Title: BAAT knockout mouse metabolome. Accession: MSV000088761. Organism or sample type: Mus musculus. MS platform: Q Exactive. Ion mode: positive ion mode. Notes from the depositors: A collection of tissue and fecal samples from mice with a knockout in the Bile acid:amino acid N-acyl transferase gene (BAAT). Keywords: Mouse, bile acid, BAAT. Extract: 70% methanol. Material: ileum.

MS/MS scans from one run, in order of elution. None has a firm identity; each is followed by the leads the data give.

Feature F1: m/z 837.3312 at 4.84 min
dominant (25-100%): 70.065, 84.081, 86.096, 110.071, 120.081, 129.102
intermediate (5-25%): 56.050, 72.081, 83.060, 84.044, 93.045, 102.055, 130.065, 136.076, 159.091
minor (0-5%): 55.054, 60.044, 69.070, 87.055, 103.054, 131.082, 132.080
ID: Small ions: 159.091 C10H11N2+, 136.076 C8H10NO+, 130.065 C9H8N+, 129.102 C6H13N2O+, 120.081 C8H10N+, 110.071 C5H8N3+, 102.055 C4H8NO2+, 93.045 C5H5N2+, 86.096 C5H12N+, 84.081 C5H10N+, 84.044 C4H6NO+, 83.060 C4H7N2+, 72.081 C4H10N+, 70.065 C4H8N+, 56.050 C3H6N+. Often a marker: 120.081 (phenylalanine immonium), 110.071 (histidine immonium), 86.096 (leucine or isoleucine immonium); isomers are possible.

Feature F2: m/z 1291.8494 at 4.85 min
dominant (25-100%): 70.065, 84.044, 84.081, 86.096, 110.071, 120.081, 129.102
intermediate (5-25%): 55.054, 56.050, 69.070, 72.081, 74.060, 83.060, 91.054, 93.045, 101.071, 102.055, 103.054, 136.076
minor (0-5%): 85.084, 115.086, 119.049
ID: Small ions: 136.076 C8H10NO+, 129.102 C6H13N2O+, 120.081 C8H10N+, 110.071 C5H8N3+, 103.054 C8H7+, 102.055 C4H8NO2+, 101.071 C4H9N2O+, 93.045 C5H5N2+, 91.054 C7H7+, 86.096 C5H12N+, 84.081 C5H10N+, 84.044 C4H6NO+, 83.060 C4H7N2+, 74.060 C3H8NO+, 72.081 C4H10N+, 70.065 C4H8N+, 69.070 C5H9+, 56.050 C3H6N+, 55.054 C4H7+. Often a marker: 136.076 (tyrosine immonium), 120.081 (phenylalanine immonium), 110.071 (histidine immonium); isomers are possible.

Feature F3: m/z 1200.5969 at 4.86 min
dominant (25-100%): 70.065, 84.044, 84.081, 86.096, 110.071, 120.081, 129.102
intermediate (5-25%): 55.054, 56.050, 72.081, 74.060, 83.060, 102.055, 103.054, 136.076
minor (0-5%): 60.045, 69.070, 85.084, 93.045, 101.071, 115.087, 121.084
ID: Small ions: 136.076 C8H10NO+, 129.102 C6H13N2O+, 120.081 C8H10N+, 110.071 C5H8N3+, 103.054 C8H7+, 102.055 C4H8NO2+, 86.096 C5H12N+, 84.081 C5H10N+, 84.044 C4H6NO+, 83.060 C4H7N2+, 74.060 C3H8NO+, 72.081 C4H10N+, 70.065 C4H8N+, 56.050 C3H6N+, 55.054 C4H7+. Often a marker: 120.081 (phenylalanine immonium), 110.071 (histidine immonium), 86.096 (leucine or isoleucine immonium); isomers are possible.

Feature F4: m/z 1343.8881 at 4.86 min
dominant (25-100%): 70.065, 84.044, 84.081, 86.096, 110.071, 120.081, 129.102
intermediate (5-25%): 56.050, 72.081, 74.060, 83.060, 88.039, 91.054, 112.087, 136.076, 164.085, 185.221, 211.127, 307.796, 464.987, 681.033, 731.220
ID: Small ions: 136.076 C8H10NO+, 129.102 C6H13N2O+, 120.081 C8H10N+, 110.071 C5H8N3+, 91.054 C7H7+, 88.039 C3H6NO2+, 86.096 C5H12N+, 84.081 C5H10N+, 84.044 C4H6NO+, 83.060 C4H7N2+, 74.060 C3H8NO+, 72.081 C4H10N+, 70.065 C4H8N+, 56.050 C3H6N+. Often a marker: 136.076 (tyrosine immonium), 120.081 (phenylalanine immonium), 110.071 (histidine immonium); isomers are possible.

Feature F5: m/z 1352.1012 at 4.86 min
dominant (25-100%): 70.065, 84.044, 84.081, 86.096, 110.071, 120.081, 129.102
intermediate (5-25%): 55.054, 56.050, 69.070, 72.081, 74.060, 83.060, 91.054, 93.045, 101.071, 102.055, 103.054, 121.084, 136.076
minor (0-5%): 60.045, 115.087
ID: Small ions: 136.076 C8H10NO+, 129.102 C6H13N2O+, 120.081 C8H10N+, 110.071 C5H8N3+, 103.054 C8H7+, 102.055 C4H8NO2+, 101.071 C4H9N2O+, 93.045 C5H5N2+, 91.054 C7H7+, 86.096 C5H12N+, 84.081 C5H10N+, 84.044 C4H6NO+, 83.060 C4H7N2+, 74.060 C3H8NO+, 72.081 C4H10N+, 70.065 C4H8N+, 69.070 C5H9+, 56.050 C3H6N+, 55.054 C4H7+. Often a marker: 136.076 (tyrosine immonium), 120.081 (phenylalanine immonium), 110.071 (histidine immonium); isomers are possible.

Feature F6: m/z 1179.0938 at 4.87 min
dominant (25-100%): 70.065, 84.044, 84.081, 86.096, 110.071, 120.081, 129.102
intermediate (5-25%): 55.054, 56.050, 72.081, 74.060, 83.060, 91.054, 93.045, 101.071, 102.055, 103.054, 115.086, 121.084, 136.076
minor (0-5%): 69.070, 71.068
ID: Small ions: 136.076 C8H10NO+, 129.102 C6H13N2O+, 120.081 C8H10N+, 115.086 C5H11N2O+, 110.071 C5H8N3+, 103.054 C8H7+, 102.055 C4H8NO2+, 101.071 C4H9N2O+, 93.045 C5H5N2+, 91.054 C7H7+, 86.096 C5H12N+, 84.081 C5H10N+, 84.044 C4H6NO+, 83.060 C4H7N2+, 74.060 C3H8NO+, 72.081 C4H10N+, 70.065 C4H8N+, 56.050 C3H6N+, 55.054 C4H7+. Often a marker: 136.076 (tyrosine immonium), 120.081 (phenylalanine immonium), 110.071 (histidine immonium); isomers are possible.

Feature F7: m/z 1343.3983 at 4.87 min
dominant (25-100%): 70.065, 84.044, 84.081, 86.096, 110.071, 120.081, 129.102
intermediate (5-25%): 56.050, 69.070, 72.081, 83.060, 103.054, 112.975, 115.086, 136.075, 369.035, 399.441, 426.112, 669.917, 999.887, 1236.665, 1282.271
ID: Small ions: 129.102 C6H13N2O+, 120.081 C8H10N+, 115.086 C5H11N2O+, 110.071 C5H8N3+, 103.054 C8H7+, 86.096 C5H12N+, 84.081 C5H10N+, 84.044 C4H6NO+, 83.060 C4H7N2+, 72.081 C4H10N+, 70.065 C4H8N+, 69.070 C5H9+, 56.050 C3H6N+. Often a marker: 120.081 (phenylalanine immonium), 110.071 (histidine immonium), 86.096 (leucine or isoleucine immonium); isomers are possible.

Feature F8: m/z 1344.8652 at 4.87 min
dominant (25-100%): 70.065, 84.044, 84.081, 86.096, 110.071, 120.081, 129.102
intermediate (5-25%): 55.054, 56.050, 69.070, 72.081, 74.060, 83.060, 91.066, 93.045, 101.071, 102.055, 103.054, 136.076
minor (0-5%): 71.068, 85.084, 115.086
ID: Small ions: 136.076 C8H10NO+, 129.102 C6H13N2O+, 120.081 C8H10N+, 110.071 C5H8N3+, 103.054 C8H7+, 102.055 C4H8NO2+, 101.071 C4H9N2O+, 93.045 C5H5N2+, 86.096 C5H12N+, 84.081 C5H10N+, 84.044 C4H6NO+, 83.060 C4H7N2+, 74.060 C3H8NO+, 72.081 C4H10N+, 70.065 C4H8N+, 69.070 C5H9+, 56.050 C3H6N+, 55.054 C4H7+. Often a marker: 136.076 (tyrosine immonium), 120.081 (phenylalanine immonium), 110.071 (histidine immonium); isomers are possible.

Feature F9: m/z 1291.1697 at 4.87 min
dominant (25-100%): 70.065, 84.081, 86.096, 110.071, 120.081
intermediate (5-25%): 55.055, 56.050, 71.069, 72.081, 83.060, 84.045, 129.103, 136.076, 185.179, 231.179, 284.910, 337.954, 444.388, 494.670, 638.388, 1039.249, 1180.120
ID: Small ions: 136.076 C8H10NO+, 129.103 C6H13N2O+, 120.081 C8H10N+, 110.071 C5H8N3+, 86.096 C5H12N+, 84.081 C5H10N+, 84.045 C4H6NO+, 83.060 C4H7N2+, 72.081 C4H10N+, 70.065 C4H8N+, 56.050 C3H6N+, 55.055 C4H7+. Often a marker: 120.081 (phenylalanine immonium), 110.071 (histidine immonium), 86.096 (leucine or isoleucine immonium); isomers are possible.

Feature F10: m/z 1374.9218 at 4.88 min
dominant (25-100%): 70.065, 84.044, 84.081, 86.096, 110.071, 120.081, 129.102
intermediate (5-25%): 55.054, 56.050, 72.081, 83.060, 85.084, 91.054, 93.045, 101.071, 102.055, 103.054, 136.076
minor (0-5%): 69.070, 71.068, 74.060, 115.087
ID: Small ions: 136.076 C8H10NO+, 129.102 C6H13N2O+, 120.081 C8H10N+, 110.071 C5H8N3+, 103.054 C8H7+, 102.055 C4H8NO2+, 101.071 C4H9N2O+, 93.045 C5H5N2+, 91.054 C7H7+, 86.096 C5H12N+, 84.081 C5H10N+, 84.044 C4H6NO+, 83.060 C4H7N2+, 72.081 C4H10N+, 70.065 C4H8N+, 56.050 C3H6N+, 55.054 C4H7+. Often a marker: 136.076 (tyrosine immonium), 120.081 (phenylalanine immonium), 110.071 (histidine immonium); isomers are possible.

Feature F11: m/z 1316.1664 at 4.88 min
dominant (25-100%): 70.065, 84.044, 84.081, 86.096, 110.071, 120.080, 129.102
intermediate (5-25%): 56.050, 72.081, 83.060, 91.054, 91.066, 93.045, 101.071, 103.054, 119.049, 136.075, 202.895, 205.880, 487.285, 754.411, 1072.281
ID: Small ions: 136.075 C8H10NO+, 129.102 C6H13N2O+, 120.080 C8H10N+, 110.071 C5H8N3+, 103.054 C8H7+, 101.071 C4H9N2O+, 93.045 C5H5N2+, 91.054 C7H7+, 86.096 C5H12N+, 84.081 C5H10N+, 84.044 C4H6NO+, 83.060 C4H7N2+, 72.081 C4H10N+, 70.065 C4H8N+, 56.050 C3H6N+. Often a marker: 136.075 (tyrosine immonium), 120.080 (phenylalanine immonium), 110.071 (histidine immonium); isomers are possible.

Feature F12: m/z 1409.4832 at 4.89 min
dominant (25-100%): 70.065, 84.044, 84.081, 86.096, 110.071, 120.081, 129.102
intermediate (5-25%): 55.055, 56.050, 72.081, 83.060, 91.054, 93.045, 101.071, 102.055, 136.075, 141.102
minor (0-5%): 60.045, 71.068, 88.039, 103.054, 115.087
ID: Small ions: 141.102 C7H13N2O+, 136.075 C8H10NO+, 129.102 C6H13N2O+, 120.081 C8H10N+, 110.071 C5H8N3+, 102.055 C4H8NO2+, 101.071 C4H9N2O+, 93.045 C5H5N2+, 91.054 C7H7+, 86.096 C5H12N+, 84.081 C5H10N+, 84.044 C4H6NO+, 83.060 C4H7N2+, 72.081 C4H10N+, 70.065 C4H8N+, 56.050 C3H6N+, 55.055 C4H7+. Often a marker: 120.081 (phenylalanine immonium), 110.071 (histidine immonium), 86.096 (leucine or isoleucine immonium); isomers are possible.

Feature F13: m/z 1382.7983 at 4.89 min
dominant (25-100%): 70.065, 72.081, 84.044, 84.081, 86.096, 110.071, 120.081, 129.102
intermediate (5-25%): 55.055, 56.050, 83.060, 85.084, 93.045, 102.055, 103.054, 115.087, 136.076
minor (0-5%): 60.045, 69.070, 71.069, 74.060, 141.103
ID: Small ions: 136.076 C8H10NO+, 129.102 C6H13N2O+, 120.081 C8H10N+, 115.087 C5H11N2O+, 110.071 C5H8N3+, 103.054 C8H7+, 102.055 C4H8NO2+, 93.045 C5H5N2+, 86.096 C5H12N+, 84.081 C5H10N+, 84.044 C4H6NO+, 83.060 C4H7N2+, 72.081 C4H10N+, 70.065 C4H8N+, 56.050 C3H6N+, 55.055 C4H7+. Often a marker: 136.076 (tyrosine immonium), 120.081 (phenylalanine immonium), 110.071 (histidine immonium); isomers are possible.

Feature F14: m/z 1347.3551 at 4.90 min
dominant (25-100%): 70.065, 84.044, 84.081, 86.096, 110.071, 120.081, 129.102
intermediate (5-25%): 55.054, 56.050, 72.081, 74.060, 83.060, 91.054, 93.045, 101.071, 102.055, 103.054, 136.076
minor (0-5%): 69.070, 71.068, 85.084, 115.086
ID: Small ions: 136.076 C8H10NO+, 129.102 C6H13N2O+, 120.081 C8H10N+, 110.071 C5H8N3+, 103.054 C8H7+, 102.055 C4H8NO2+, 101.071 C4H9N2O+, 93.045 C5H5N2+, 91.054 C7H7+, 86.096 C5H12N+, 84.081 C5H10N+, 84.044 C4H6NO+, 83.060 C4H7N2+, 74.060 C3H8NO+, 72.081 C4H10N+, 70.065 C4H8N+, 56.050 C3H6N+, 55.054 C4H7+. Often a marker: 136.076 (tyrosine immonium), 120.081 (phenylalanine immonium), 110.071 (histidine immonium); isomers are possible.

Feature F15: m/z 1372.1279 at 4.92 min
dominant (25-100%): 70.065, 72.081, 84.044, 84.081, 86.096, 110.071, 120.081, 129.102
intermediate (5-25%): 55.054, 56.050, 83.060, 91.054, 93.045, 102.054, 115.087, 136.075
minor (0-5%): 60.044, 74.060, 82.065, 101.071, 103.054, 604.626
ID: Small ions: 136.075 C8H10NO+, 129.102 C6H13N2O+, 120.081 C8H10N+, 115.087 C5H11N2O+, 110.071 C5H8N3+, 102.054 C4H8NO2+, 93.045 C5H5N2+, 91.054 C7H7+, 86.096 C5H12N+, 84.081 C5H10N+, 84.044 C4H6NO+, 83.060 C4H7N2+, 72.081 C4H10N+, 70.065 C4H8N+, 56.050 C3H6N+, 55.054 C4H7+. Often a marker: 120.081 (phenylalanine immonium), 110.071 (histidine immonium), 86.096 (leucine or isoleucine immonium); isomers are possible.

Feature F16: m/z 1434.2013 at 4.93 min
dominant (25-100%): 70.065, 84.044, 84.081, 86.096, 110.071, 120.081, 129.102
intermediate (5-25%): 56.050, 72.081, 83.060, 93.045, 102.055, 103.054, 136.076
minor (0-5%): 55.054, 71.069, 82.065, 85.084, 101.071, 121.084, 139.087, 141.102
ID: Small ions: 136.076 C8H10NO+, 129.102 C6H13N2O+, 120.081 C8H10N+, 110.071 C5H8N3+, 103.054 C8H7+, 102.055 C4H8NO2+, 93.045 C5H5N2+, 86.096 C5H12N+, 84.081 C5H10N+, 84.044 C4H6NO+, 83.060 C4H7N2+, 72.081 C4H10N+, 70.065 C4H8N+, 56.050 C3H6N+. Often a marker: 120.081 (phenylalanine immonium), 110.071 (histidine immonium), 86.096 (leucine or isoleucine immonium); isomers are possible.

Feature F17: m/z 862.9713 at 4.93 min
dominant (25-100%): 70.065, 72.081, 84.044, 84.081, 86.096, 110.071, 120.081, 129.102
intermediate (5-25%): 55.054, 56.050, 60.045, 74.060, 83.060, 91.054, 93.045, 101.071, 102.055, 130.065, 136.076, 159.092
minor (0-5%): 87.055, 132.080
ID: Small ions: 159.092 C10H11N2+, 136.076 C8H10NO+, 130.065 C9H8N+, 129.102 C6H13N2O+, 120.081 C8H10N+, 110.071 C5H8N3+, 102.055 C4H8NO2+, 101.071 C4H9N2O+, 93.045 C5H5N2+, 91.054 C7H7+, 86.096 C5H12N+, 84.081 C5H10N+, 84.044 C4H6NO+, 83.060 C4H7N2+, 74.060 C3H8NO+, 72.081 C4H10N+, 70.065 C4H8N+, 60.045 C2H6NO+, 56.050 C3H6N+, 55.054 C4H7+. Often a marker: 136.076 (tyrosine immonium), 120.081 (phenylalanine immonium), 110.071 (histidine immonium); isomers are possible.

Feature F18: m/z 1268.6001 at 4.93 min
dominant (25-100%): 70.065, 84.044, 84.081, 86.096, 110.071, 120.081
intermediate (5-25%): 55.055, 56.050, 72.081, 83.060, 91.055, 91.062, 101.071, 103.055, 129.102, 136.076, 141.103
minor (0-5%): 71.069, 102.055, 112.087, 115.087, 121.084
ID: Small ions: 141.103 C7H13N2O+, 136.076 C8H10NO+, 129.102 C6H13N2O+, 120.081 C8H10N+, 110.071 C5H8N3+, 103.055 C8H7+, 101.071 C4H9N2O+, 91.055 C7H7+, 86.096 C5H12N+, 84.081 C5H10N+, 84.044 C4H6NO+, 83.060 C4H7N2+, 72.081 C4H10N+, 70.065 C4H8N+, 56.050 C3H6N+, 55.055 C4H7+. Often a marker: 120.081 (phenylalanine immonium), 110.071 (histidine immonium), 86.096 (leucine or isoleucine immonium); isomers are possible.

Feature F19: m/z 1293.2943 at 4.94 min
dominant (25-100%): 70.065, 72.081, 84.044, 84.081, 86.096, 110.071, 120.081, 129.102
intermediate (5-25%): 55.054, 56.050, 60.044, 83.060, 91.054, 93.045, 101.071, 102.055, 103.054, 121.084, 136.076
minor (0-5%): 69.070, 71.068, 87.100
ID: Small ions: 136.076 C8H10NO+, 129.102 C6H13N2O+, 120.081 C8H10N+, 110.071 C5H8N3+, 103.054 C8H7+, 102.055 C4H8NO2+, 101.071 C4H9N2O+, 93.045 C5H5N2+, 91.054 C7H7+, 86.096 C5H12N+, 84.081 C5H10N+, 84.044 C4H6NO+, 83.060 C4H7N2+, 72.081 C4H10N+, 70.065 C4H8N+, 60.044 C2H6NO+, 56.050 C3H6N+, 55.054 C4H7+. Often a marker: 120.081 (phenylalanine immonium), 110.071 (histidine immonium), 86.096 (leucine or isoleucine immonium); isomers are possible.

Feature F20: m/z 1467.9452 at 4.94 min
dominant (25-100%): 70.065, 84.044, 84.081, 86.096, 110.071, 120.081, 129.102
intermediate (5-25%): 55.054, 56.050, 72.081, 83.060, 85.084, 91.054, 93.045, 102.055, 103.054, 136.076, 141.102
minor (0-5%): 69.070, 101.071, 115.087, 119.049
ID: Small ions: 141.102 C7H13N2O+, 136.076 C8H10NO+, 129.102 C6H13N2O+, 120.081 C8H10N+, 110.071 C5H8N3+, 103.054 C8H7+, 102.055 C4H8NO2+, 93.045 C5H5N2+, 91.054 C7H7+, 86.096 C5H12N+, 84.081 C5H10N+, 84.044 C4H6NO+, 83.060 C4H7N2+, 72.081 C4H10N+, 70.065 C4H8N+, 56.050 C3H6N+, 55.054 C4H7+. Often a marker: 136.076 (tyrosine immonium), 120.081 (phenylalanine immonium), 110.071 (histidine immonium); isomers are possible.

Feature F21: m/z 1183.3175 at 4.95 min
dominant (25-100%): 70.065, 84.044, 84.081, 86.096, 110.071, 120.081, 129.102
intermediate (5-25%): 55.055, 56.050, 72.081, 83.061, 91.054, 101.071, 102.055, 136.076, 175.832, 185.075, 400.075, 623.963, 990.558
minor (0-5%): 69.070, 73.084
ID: Small ions: 136.076 C8H10NO+, 129.102 C6H13N2O+, 120.081 C8H10N+, 110.071 C5H8N3+, 102.055 C4H8NO2+, 101.071 C4H9N2O+, 91.054 C7H7+, 86.096 C5H12N+, 84.081 C5H10N+, 84.044 C4H6NO+, 83.061 C4H7N2+, 72.081 C4H10N+, 70.065 C4H8N+, 56.050 C3H6N+, 55.055 C4H7+. Often a marker: 120.081 (phenylalanine immonium), 110.071 (histidine immonium), 86.096 (leucine or isoleucine immonium); isomers are possible.

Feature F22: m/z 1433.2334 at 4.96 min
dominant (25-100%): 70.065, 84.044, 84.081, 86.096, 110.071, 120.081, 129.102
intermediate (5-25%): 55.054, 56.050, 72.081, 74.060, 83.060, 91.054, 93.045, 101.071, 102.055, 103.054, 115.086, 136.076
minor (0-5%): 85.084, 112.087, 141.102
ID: Small ions: 136.076 C8H10NO+, 129.102 C6H13N2O+, 120.081 C8H10N+, 115.086 C5H11N2O+, 110.071 C5H8N3+, 103.054 C8H7+, 102.055 C4H8NO2+, 101.071 C4H9N2O+, 93.045 C5H5N2+, 91.054 C7H7+, 86.096 C5H12N+, 84.081 C5H10N+, 84.044 C4H6NO+, 83.060 C4H7N2+, 74.060 C3H8NO+, 72.081 C4H10N+, 70.065 C4H8N+, 56.050 C3H6N+, 55.054 C4H7+. Often a marker: 136.076 (tyrosine immonium), 120.081 (phenylalanine immonium), 110.071 (histidine immonium); isomers are possible.
